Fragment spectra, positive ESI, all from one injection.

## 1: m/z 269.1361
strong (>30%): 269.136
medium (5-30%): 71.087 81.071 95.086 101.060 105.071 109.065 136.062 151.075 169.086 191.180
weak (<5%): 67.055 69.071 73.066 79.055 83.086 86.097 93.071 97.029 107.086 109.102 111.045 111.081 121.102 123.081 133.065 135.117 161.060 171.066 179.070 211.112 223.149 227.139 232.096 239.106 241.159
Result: By mass alone: 111.081 C7H11O+, 109.102 C8H13+, 107.086 C8H11+, 105.071 C8H9+, 101.060 C5H9O2+, 95.086 C7H11+, 93.071 C7H9+, 86.097 C5H12N+, 83.086 C6H11+, 81.071 C6H9+, 79.055 C6H7+, 73.066 C4H9O+, 71.087 C5H11+, 69.071 C5H9+, 67.055 C5H7+. Possible markers: 86.097 (leucine or isoleucine immonium). RT 8.9 min.

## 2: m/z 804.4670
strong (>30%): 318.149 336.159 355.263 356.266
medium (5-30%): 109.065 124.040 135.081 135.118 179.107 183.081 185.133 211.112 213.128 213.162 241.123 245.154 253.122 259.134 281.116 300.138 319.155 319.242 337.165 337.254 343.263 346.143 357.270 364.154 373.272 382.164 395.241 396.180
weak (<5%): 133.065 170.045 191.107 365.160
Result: By mass alone: 135.118 C10H15+, 124.040 C6H6NO2+, 109.065 C7H9O+. RT 8.9 min.

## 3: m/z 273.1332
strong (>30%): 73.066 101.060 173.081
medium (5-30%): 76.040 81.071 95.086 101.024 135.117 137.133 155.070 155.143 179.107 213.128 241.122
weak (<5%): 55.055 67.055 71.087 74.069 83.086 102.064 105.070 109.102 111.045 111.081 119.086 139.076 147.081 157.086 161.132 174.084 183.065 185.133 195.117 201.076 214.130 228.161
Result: Ion formula probably C13H21O6+. Another ion of the same compound would help confirm this. RT 8.9 min.
Peak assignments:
55.055: C4H7+
73.066: C4H9O+
81.071: C6H9+
95.086: C7H11+
101.024: C4H5O3+
101.060: C5H9O2+
135.117: C10H15+
137.133: C10H17+
139.076: C8H11O2+
155.070: C8H11O3+
155.143: C10H19O+
157.086: C8H13O3+
173.081: C8H13O4+
179.107: C11H15O2+ (C2H6O4 lost)

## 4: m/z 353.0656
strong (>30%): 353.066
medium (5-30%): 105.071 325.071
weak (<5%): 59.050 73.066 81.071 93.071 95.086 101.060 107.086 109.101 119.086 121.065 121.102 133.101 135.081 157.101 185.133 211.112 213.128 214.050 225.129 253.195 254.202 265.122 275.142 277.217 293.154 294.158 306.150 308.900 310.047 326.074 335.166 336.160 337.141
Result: Ion formula probably C19H13O7+. A better scan would help confirm this. RT 8.9 min.

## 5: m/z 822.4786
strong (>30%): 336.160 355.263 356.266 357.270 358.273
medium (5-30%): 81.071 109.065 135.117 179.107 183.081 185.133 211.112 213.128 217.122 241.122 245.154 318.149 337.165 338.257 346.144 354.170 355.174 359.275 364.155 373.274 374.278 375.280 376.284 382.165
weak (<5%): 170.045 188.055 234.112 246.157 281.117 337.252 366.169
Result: By mass alone: 135.117 C10H15+, 109.065 C7H9O+, 81.071 C6H9+. RT 8.9 min.

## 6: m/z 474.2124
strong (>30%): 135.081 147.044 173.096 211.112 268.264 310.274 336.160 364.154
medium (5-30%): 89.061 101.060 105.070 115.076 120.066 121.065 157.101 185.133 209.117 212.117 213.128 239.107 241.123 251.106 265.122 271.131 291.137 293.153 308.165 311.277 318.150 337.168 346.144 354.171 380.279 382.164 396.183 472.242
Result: Likely formula C25H31NO8 ([M+H]+, ion C25H32NO8+). A better scan would help confirm this. RT 8.9 min.
Peak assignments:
89.061: C4H9O2+
101.060: C5H9O2+
105.070: C8H9+
115.076: C6H11O2+
120.066: C4H10NO3+
147.044: C9H7O2+
157.101: C12H13+
173.096: C12H13O+
185.133: C14H17+
209.117: C12H17O3+
211.112: C15H15O+
213.128: C15H17O+
239.107: C16H15O2+
241.123: C16H17O2+
251.106: C17H15O2+
265.122: C18H17O2+
291.137: C20H19O2+
293.153: C20H21O2+
308.165: C20H22NO2+
336.160: C21H22NO3+
337.168: C21H23NO3+•
346.144: C22H20NO3+
354.171: C21H24NO4+
364.154: C22H22NO4+
396.183: C23H26NO5+ (C2H6O3 lost)

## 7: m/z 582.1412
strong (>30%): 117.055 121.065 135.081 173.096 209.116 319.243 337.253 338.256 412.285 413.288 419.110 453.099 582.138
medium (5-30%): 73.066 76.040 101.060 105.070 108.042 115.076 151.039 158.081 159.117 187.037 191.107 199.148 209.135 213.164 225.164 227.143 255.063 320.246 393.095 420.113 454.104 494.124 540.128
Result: Mass differences fit C5H7NO3 to 453.099. By mass alone: 159.117 C12H15+, 117.055 C5H9O3+, 115.076 C6H11O2+, 105.070 C8H9+, 101.060 C5H9O2+, 76.040 C2H6NO2+, 73.066 C4H9O+. RT 8.9 min.

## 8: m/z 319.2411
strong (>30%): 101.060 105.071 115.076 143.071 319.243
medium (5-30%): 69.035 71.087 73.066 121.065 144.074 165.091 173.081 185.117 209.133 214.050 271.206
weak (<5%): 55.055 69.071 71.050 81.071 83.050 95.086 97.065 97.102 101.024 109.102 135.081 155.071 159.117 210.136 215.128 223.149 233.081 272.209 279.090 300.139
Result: Ion formula probably C24H31+. Possibly formed in the source. Some main peaks are unassigned, so the spectrum may be mixed. RT 9.0 min.

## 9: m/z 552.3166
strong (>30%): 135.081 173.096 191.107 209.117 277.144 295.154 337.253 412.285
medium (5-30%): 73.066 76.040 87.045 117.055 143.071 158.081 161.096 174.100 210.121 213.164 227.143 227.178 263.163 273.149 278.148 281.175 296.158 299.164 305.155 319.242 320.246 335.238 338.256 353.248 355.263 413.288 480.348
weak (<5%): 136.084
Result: By mass alone: 117.055 C5H9O3+, 87.045 C4H7O2+, 76.040 C2H6NO2+, 73.066 C4H9O+. RT 8.8 min.

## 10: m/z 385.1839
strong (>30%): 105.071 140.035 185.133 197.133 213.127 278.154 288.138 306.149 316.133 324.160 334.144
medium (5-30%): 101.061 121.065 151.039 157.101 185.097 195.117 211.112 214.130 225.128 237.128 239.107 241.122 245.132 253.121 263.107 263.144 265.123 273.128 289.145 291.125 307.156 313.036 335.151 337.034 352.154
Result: Reads as calcium adduct ion (CaC17H33N2O3S+). RT 8.8 min.

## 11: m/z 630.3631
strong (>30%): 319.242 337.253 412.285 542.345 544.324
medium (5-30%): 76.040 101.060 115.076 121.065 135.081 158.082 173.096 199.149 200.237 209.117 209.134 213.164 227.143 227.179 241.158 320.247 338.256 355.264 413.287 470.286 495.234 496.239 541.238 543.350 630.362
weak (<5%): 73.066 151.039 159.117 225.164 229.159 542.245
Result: By mass alone: 115.076 C6H11O2+, 101.060 C5H9O2+, 76.040 C2H6NO2+. RT 8.9 min.

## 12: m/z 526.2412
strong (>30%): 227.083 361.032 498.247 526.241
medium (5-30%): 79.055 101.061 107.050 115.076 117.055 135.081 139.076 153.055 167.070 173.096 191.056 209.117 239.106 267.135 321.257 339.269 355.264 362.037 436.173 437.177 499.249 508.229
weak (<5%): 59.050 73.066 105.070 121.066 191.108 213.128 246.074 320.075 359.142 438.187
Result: Likely formula C27H37NO8 ([M+Na]+, ion C27H37NNaO8+). A better scan would help confirm this. RT 8.8 min.
Peak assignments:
59.050: C3H7O+
73.066: C4H9O+
79.055: C6H7+
101.061: C5H9O2+
105.070: C8H9+
107.050: C7H7O+
115.076: C6H11O2+
117.055: C5H9O3+
139.076: C8H11O2+
153.055: C8H9O3+
167.070: C9H11O3+
173.096: C12H13O+
191.056: C7H11O6+
191.108: C12H15O2+
209.117: C12H17O3+
213.128: C15H17O+
246.074: C11H13NNaO4+
320.075: C13H15NNaO7+
339.269: C24H35O+
355.264: C24H35O2+
436.173: C23H27NNaO6+ (C4H10O2 lost)
498.247: C26H37NNaO7+ (CO lost)
508.229: C27H35NNaO7+ (H2O lost)
526.241: C27H37NNaO8+ precursor

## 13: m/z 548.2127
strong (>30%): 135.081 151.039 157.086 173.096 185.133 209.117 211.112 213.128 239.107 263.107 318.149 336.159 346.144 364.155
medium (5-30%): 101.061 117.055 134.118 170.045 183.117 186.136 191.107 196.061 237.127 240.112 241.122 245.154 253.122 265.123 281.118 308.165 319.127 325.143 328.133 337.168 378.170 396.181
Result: Likely formula C27H33NO11 ([M+H]+, ion C27H34NO11+). RT 8.9 min.
Peak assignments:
101.061: C5H9O2+
117.055: C5H9O3+
134.118: C6H16NO2+
151.039: C8H7O3+
157.086: C8H13O3+
170.045: C7H8NO4+
173.096: C12H13O+
183.117: C14H15+
185.133: C14H17+
191.107: C12H15O2+
196.061: C9H10NO4+
209.117: C12H17O3+
211.112: C15H15O+
213.128: C15H17O+
237.127: C17H17O+
239.107: C16H15O2+
241.122: C16H17O2+
245.154: C16H21O2+
253.122: C17H17O2+
263.107: C18H15O2+
265.123: C18H17O2+
281.118: C18H17O3+
308.165: C20H22NO2+
318.149: C21H20NO2+
319.127: C13H21NO8+•
325.143: C20H21O4+
328.133: C19H20O5+•
336.159: C21H22NO3+
337.168: C21H23NO3+•
346.144: C19H22O6+•
364.155: C22H22NO4+
378.170: C23H24NO4+
396.181: C23H26NO5+

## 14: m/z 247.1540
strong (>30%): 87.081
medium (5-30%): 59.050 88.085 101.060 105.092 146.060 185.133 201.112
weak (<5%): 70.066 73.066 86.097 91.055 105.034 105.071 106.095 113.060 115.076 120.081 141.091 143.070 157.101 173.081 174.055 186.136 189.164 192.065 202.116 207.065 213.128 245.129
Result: Likely formula C12H22O5 ([M+H]+, ion C12H23O5+). RT 8.9 min.
Peak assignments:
59.050: C3H7O+
87.081: C5H11O+
101.060: C5H9O2+
105.092: C5H13O2+
201.112: C10H17O4+ (C2H6O lost)

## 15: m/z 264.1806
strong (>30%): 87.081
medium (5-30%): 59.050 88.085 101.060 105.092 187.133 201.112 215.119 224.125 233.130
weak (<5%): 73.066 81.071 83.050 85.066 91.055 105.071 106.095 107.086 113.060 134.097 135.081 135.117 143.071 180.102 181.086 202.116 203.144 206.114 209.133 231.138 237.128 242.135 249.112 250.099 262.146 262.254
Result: Likely formula C12H22O5 ([M+NH4]+, ion C12H26NO5+). RT 8.9 min.
Peak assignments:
59.050: C3H7O+
87.081: C5H11O+
101.060: C5H9O2+
105.092: C5H13O2+
143.071: C7H11O3+
187.133: C10H19O3+ (C2H7NO2 lost)
201.112: C10H17O4+ (C2H9NO lost)

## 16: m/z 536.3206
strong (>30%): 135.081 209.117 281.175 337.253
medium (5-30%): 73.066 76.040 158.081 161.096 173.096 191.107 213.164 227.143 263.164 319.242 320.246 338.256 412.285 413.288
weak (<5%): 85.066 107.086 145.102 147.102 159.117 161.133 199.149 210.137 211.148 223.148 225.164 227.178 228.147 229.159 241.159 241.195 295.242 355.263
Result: Ion formula probably C29H46NO8+. RT 9.0 min.
Peak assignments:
73.066: C4H9O+
76.040: C2H6NO2+
158.081: C7H12NO3+
159.117: C12H15+
161.096: C11H13O+
173.096: C12H13O+
191.107: C12H15O2+
199.149: C15H19+
209.117: C12H17O3+
213.164: C16H21+
227.143: C16H19O+
281.175: C16H25O4+
337.253: C24H33O+
412.285: C26H38NO3+

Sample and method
Organism or sample type: Fusarium fujikuroi
MS platform: Q Exactive
Medium: low-nitrogen ICI medium (6 mM NH4NO3)
Treatment: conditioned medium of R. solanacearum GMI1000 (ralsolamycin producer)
Material: culture extract
Study: Fusarium
